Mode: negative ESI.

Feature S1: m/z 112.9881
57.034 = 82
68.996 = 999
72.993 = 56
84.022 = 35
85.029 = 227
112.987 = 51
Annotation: Fragments with one fitting formula: 72.993 C2HO3-. No confident formula. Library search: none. Collision energy 27.5.

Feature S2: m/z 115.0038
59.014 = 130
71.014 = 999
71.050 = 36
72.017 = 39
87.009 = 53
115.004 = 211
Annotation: Likely Fumaric acid, O=C(O)C=CC(=O)O (C4H4O4, [M-H]-). Collision energy 27.5.
Peak formulas, by exact mass: 59.014 C2H3O2- acetate or sugar cross-ring ion | 71.014 C3H3O2- (loss of CO2) | 87.009 C3H3O3- (loss of CO) | 115.004 C4H3O4- precursor
Ranked candidates for C4H4O4 [M-H]-: Fumaric acid, O=C(O)C=CC(=O)O: 0.80 | not listed: 0.20

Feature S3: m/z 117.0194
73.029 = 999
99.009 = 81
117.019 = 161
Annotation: Likely Succinic acid, O=C(O)CCC(=O)O (C4H6O4, [M-H]-). Collision energy 27.5.
Peak formulas, by exact mass: 73.029 C3H5O2- (loss of CO2) | 99.009 C4H3O3- (loss of H2O) | 117.019 C4H5O4- precursor
Ranked candidates for C4H6O4 [M-H]-: Succinic acid, O=C(O)CCC(=O)O: 0.73 | not listed: 0.27

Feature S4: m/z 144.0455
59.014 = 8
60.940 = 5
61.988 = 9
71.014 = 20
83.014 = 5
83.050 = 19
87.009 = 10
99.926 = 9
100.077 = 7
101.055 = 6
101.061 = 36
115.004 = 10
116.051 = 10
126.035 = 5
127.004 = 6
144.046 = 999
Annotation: The ion is C9H6NO-. Collision energy 27.5.

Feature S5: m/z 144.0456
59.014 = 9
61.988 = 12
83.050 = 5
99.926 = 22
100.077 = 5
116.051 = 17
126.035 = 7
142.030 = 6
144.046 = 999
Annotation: Precursor loses H2O to 126.035, CO to 116.051. Fragments with one fitting formula: 116.051 C8H6N-. No confident formula. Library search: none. Collision energy 27.5.

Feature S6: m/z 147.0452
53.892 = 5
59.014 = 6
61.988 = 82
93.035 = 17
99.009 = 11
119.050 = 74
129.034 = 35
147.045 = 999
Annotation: The ion is C9H7O2-. Collision energy 27.5.
Peak formulas, by exact mass: 59.014 C2H3O2- (loss of C7H4) | 93.035 C6H5O- (loss of C3H2O) | 119.050 C8H7O- (loss of CO) | 129.034 C9H5O- (loss of H2O) | 147.045 C9H7O2- precursor

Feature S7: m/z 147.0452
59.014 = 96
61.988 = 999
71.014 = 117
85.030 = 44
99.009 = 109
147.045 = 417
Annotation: Ion formula probably C9H7O2-. Some main peaks are unassigned, so the spectrum may be mixed. Collision energy 27.5.

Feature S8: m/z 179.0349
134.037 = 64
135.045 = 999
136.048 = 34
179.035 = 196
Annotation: Likely Caffeic acid, O=C(O)C=Cc1ccc(O)c(O)c1 (C9H8O4, [M-H]-). Likely class: Cinnamic acids and derivatives. Collision energy 27.5.
Peak formulas, by exact mass: 135.045 C8H7O2- (loss of CO2) | 179.035 C9H7O4- precursor
Ranked candidates for C9H8O4 [M-H]-: Caffeic acid, O=C(O)C=Cc1ccc(O)c(O)c1: 0.87 | not listed: 0.13

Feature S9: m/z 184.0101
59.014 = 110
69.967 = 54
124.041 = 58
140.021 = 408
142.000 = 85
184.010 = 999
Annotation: Precursor loses C2H2O to 142.000, CO2 to 140.021. No confident formula. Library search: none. Collision energy 27.5.

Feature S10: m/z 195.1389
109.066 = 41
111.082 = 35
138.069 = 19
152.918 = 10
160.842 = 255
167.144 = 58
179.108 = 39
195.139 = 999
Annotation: The ion is C12H19O2-. Collision energy 27.5.

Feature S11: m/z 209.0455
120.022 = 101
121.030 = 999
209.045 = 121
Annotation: Tentatively 4-[(2-hydroxyethoxy)carbonyl]benzoic acid, O=C(O)c1ccc(C(=O)OCCO)cc1 (C10H10O5, [M-H]-). Likely class: Benzene and substituted derivatives. Collision energy 27.5.
Peak formulas, by exact mass: 120.022 C7H4O2-• | 121.030 C7H5O2- (loss of C3H4O3) | 209.045 C10H9O5- precursor
Ranked candidates for C10H10O5 [M-H]-: 4-[(2-hydroxyethoxy)carbonyl]benzoic acid, O=C(O)c1ccc(C(=O)OCCO)cc1: 0.51 | not listed: 0.49

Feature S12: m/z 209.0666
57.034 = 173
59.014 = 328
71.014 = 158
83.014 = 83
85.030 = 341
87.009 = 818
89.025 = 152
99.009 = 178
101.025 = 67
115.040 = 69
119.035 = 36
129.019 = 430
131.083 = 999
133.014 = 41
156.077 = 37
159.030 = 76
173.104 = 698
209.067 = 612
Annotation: C7H13O7-; most likely C7H14O7 as [M-H]-. No structure assigned. Collision energy 27.5.
Peak formulas, by exact mass: 57.034 C3H5O- (loss of C4H8O6) | 59.014 C2H3O2- (loss of C5H10O5) | 71.014 C3H3O2- (loss of C4H10O5) | 83.014 C4H3O2- (loss of C3H10O5) | 85.030 C4H5O2- (loss of C3H8O5) | 87.009 C3H3O3- (loss of C4H10O4) | 89.025 C3H5O3- (loss of C4H8O4) | 99.009 C4H3O3- (loss of C3H10O4) | 101.025 C4H5O3- (loss of C3H8O4) | 115.040 C5H7O3- (loss of C2H6O4) | 129.019 C5H5O4- (loss of C2H8O3) | 133.014 C4H5O5- (loss of C3H8O2) | 159.030 C6H7O5- (loss of CH6O2) | 209.067 C7H13O7- precursor

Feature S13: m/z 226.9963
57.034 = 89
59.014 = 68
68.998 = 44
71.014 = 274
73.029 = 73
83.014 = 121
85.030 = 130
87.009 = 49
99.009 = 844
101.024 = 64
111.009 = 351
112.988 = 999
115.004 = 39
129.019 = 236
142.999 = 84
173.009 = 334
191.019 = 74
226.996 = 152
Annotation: C6H8ClO7-; most likely C6H9ClO7 as [M-H]-. No structure assigned. Collision energy 27.5.
Peak formulas, by exact mass: 57.034 C3H5O- (loss of C3H3ClO6) | 59.014 C2H3O2- (loss of C4H5ClO5) | 68.998 C3HO2- (loss of C3H7ClO5) | 71.014 C3H3O2- (loss of C3H5ClO5) | 73.029 C3H5O2- (loss of C3H3ClO5) | 83.014 C4H3O2- (loss of C2H5ClO5) | 85.030 C4H5O2- (loss of C2H3ClO5) | 87.009 C3H3O3- (loss of C3H5ClO4) | 99.009 C4H3O3- (loss of C2H5ClO4) | 101.024 C4H5O3- (loss of C2H3ClO4) | 111.009 C5H3O3- (loss of CH5ClO4) | 112.988 C4HO4- (loss of C2H7ClO3) | 129.019 C5H5O4- (loss of CH3ClO3) | 142.999 C5H3O5- (loss of CH5ClO2) | 173.009 C6H5O6- (loss of H3ClO) | 191.019 C6H7O7- (loss of HCl) | 226.996 C6H8ClO7- precursor
Ranked candidates: O=C1OC(C(O)CO)C2(O)OC12O as [M+Cl]-: 0.08 | 5-[(1S)-1,2-dihydroxyethyl]-4-hydroperoxyoxolane-2,3-dione, O=C1OC(C(O)CO)C(OO)C1=O as [M+Cl]-: 0.07 | 5-[(1S)-1,2-dihydroxyethyl]-3,3-dihydroxyoxolane-2,4-dione, O=C1OC(C(O)CO)C(=O)C1(O)O as [M+Cl]-: 0.06 | O=C(O)C(O)C(O)C(Cl)C(O)C(=O)O as [M-H]- (in silico): 0.04 | not listed: 0.75

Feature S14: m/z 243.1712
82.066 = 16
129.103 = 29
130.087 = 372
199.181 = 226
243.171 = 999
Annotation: C12H23N2O3-; most likely C12H24N2O3 as [M-H]-. No structure assigned. Likely class: Carboxylic acids and derivatives. Collision energy 27.5.
Peak formulas, by exact mass: 82.066 C5H8N- (loss of C7H15NO3) | 129.103 C6H13N2O- (loss of C6H10O2) | 130.087 C6H12NO2- (loss of C6H11NO) | 199.181 C11H23N2O- (loss of CO2) | 243.171 C12H23N2O3- precursor
Ranked candidates for C12H24N2O3 [M-H]-: Leucylleucine, CC(C)CC(N)C(=O)NC(CC(C)C)C(=O)O: 0.30 | H-Leu-Ile-OH, CCC(C)C(NC(=O)C(N)CC(C)C)C(=O)O: 0.13 | H-Ile-Leu-OH, CCC(C)C(N)C(=O)NC(CC(C)C)C(=O)O: 0.05 | Isoleucylisoleucine, CCC(C)C(N)C(=O)NC(C(=O)O)C(C)CC: 0.04 | not listed: 0.48

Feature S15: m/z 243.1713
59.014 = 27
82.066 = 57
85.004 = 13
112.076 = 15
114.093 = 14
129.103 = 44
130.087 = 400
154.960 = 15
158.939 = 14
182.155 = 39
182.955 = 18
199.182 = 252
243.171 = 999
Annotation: C12H23N2O3-; most likely C12H24N2O3 as [M-H]-. No structure assigned. Likely class: Carboxylic acids and derivatives. Collision energy 27.5.
Peak formulas, by exact mass: 59.014 C2H3O2- (loss of C10H20N2O) | 82.066 C5H8N- (loss of C7H15NO3) | 129.103 C6H13N2O- (loss of C6H10O2) | 130.087 C6H12NO2- (loss of C6H11NO) | 182.155 C11H20NO- (loss of CH3NO2) | 199.182 C11H23N2O- (loss of CO2) | 243.171 C12H23N2O3- precursor
Ranked candidates for C12H24N2O3 [M-H]-: Leucylleucine, CC(C)CC(N)C(=O)NC(CC(C)C)C(=O)O: 0.30 | H-Leu-Ile-OH, CCC(C)C(NC(=O)C(N)CC(C)C)C(=O)O: 0.13 | H-Ile-Leu-OH, CCC(C)C(N)C(=O)NC(CC(C)C)C(=O)O: 0.05 | Isoleucylisoleucine, CCC(C)C(N)C(=O)NC(C(=O)O)C(C)CC: 0.04 | not listed: 0.48

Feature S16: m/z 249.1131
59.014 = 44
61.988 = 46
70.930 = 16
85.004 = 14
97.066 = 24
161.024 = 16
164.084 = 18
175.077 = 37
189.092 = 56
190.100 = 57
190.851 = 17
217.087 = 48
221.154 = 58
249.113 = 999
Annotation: The ion is C14H17O4-. Collision energy 27.5.
Peak formulas, by exact mass: 59.014 C2H3O2- (loss of C12H14O2) | 97.066 C6H9O- (loss of C8H8O3) | 161.024 C9H5O3- (loss of C5H12O) | 164.084 C10H12O2-• | 175.077 C11H11O2- (loss of C3H6O2) | 189.092 C12H13O2- (loss of C2H4O2) | 190.100 C12H14O2-• | 217.087 C13H13O3- (loss of CH4O) | 249.113 C14H17O4- precursor

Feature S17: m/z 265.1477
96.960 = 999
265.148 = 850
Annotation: [M-H]- of C12H26O4S; probably Dodecyl sulfate, CCCCCCCCCCCCOS(=O)(=O)O or a near isomer. Likely class: Organic sulfuric acids and derivatives. Collision energy 27.5.
Peak formulas, by exact mass: 96.960 HO4S- (loss of C12H24) | 265.148 C12H25O4S- precursor
Ranked candidates for C12H26O4S [M-H]-: Dodecyl sulfate, CCCCCCCCCCCCOS(=O)(=O)O: 0.71 | not listed: 0.29

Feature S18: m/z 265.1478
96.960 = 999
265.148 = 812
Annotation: [M-H]- of C12H26O4S; probably Dodecyl sulfate, CCCCCCCCCCCCOS(=O)(=O)O or a near isomer. Likely class: Organic sulfuric acids and derivatives. Collision energy 27.5.
Peak formulas, by exact mass: 96.960 HO4S- (loss of C12H24) | 265.148 C12H25O4S- precursor
Ranked candidates for C12H26O4S [M-H]-: Dodecyl sulfate, CCCCCCCCCCCCOS(=O)(=O)O: 0.79 | not listed: 0.21

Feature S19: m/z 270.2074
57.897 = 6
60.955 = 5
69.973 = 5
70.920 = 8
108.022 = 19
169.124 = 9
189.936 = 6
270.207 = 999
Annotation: Ion formula probably C15H28NO3-. Collision energy 27.5.

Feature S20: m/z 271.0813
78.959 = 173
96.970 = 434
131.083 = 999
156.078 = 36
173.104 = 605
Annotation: Precursor loses H3PO4 to 173.104. Tentative formulas, best first: C6H16N4O6P- (91% of fragment height). If right, neutral C6H17N4O6P, [M-H]-. Assuming C6H16N4O6P-: fragments: 173.104 C6H13N4O2-, 131.083 C5H11N2O2-, 96.970 H2O4P-, 78.959 O3P-. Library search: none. Collision energy 27.5.

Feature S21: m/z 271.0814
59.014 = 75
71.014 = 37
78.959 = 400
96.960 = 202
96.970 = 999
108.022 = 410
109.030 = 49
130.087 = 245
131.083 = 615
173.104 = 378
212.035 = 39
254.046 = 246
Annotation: Ion formula probably C12H15O7-. Some main peaks are unassigned, so the spectrum may be mixed. Collision energy 27.5.

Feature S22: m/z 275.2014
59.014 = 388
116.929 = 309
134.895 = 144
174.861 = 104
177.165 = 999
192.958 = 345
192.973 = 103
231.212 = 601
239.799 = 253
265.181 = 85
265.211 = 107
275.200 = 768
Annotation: Precursor loses CO2 to 231.212. Tentative formulas, best first: C18H27O2- (42% of fragment height). Assuming C18H27O2-: main product ions: 231.212 C17H27-, 177.165 C13H21-, 59.014 C2H3O2-. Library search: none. Collision energy 27.5.

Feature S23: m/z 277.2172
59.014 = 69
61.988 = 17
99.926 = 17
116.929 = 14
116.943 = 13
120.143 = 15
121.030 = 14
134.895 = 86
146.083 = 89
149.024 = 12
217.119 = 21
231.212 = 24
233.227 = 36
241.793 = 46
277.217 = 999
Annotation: Ion formula probably C18H29O2-. Collision energy 27.5.

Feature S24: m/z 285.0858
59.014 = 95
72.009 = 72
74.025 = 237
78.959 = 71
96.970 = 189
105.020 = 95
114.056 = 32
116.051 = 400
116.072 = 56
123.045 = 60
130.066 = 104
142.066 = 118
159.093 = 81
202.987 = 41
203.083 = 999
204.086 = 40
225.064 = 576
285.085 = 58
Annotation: Precursor loses C2H4O2 to 225.064. Fragments with one fitting formula: 159.093 C10H11N2-, 142.066 C10H8N-, 130.066 C9H8N-, 123.045 C7H7O2-, 116.072 C5H10NO2-, 116.051 C8H6N-, 105.020 C3H5O4-, 74.025 C2H4NO2-, 72.009 C2H2NO2-, 59.014 C2H3O2-. Commonly read as 74.025 (glycinate), though other structures fit. No confident formula. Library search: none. Collision energy 27.5.

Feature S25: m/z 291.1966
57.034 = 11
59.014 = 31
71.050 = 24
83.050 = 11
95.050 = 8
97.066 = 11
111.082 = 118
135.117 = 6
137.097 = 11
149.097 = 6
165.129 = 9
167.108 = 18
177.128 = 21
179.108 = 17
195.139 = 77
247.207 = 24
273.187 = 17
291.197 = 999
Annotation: C18H27O3-; most likely C18H28O3 as [M-H]-. No structure assigned. Likely class: Fatty Acyls. Collision energy 27.5.
Peak formulas, by exact mass: 57.034 C3H5O- | 59.014 C2H3O2- | 71.050 C4H7O- | 83.050 C5H7O- | 95.050 C6H7O- (loss of C12H20O2) | 97.066 C6H9O- (loss of C12H18O2) | 111.082 C7H11O- (loss of C11H16O2) | 135.117 C10H15- (loss of C8H12O3) | 137.097 C9H13O- (loss of C9H14O2) | 149.097 C10H13O- (loss of C8H14O2) | 165.129 C11H17O- (loss of C7H10O2) | 167.108 C10H15O2- (loss of C8H12O) | 177.128 C12H17O- (loss of C6H10O2) | 179.108 C11H15O2- (loss of C7H12O) | 195.139 C12H19O2- (loss of C6H8O) | 247.207 C17H27O- (loss of CO2) | 273.187 C18H25O2- (loss of H2O) | 291.197 C18H27O3- precursor

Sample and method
Source given for the study: Pinellia ternata
Instrument: Q Exactive
Data set: Reference metabolome of Pinellia ternata, several tissues, redundant spectra removed
